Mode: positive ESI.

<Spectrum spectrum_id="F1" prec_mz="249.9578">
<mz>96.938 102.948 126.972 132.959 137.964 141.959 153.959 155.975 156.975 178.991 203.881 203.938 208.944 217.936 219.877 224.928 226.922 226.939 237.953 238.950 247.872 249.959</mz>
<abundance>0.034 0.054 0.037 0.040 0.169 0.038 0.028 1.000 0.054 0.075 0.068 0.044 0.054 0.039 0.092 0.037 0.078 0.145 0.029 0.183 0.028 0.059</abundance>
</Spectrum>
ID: Reads as inorganic or metal-containing ion. (p = 0.80). tR 33 s.

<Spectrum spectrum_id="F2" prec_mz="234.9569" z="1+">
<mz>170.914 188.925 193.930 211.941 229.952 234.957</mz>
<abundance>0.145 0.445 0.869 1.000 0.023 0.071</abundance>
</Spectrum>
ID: Reads as inorganic or metal-containing ion. (p = 0.80). tR 43 s.

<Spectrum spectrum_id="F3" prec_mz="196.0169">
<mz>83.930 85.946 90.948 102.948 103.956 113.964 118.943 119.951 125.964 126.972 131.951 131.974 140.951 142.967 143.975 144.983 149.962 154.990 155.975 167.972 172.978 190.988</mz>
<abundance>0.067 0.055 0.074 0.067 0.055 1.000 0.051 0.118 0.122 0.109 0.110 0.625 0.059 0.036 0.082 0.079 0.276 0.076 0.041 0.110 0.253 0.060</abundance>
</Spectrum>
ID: Reads as inorganic or metal-containing ion. (p = 0.80). tR 215 s.

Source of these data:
MS platform: Q Exactive
Sample: run type: blank
Study: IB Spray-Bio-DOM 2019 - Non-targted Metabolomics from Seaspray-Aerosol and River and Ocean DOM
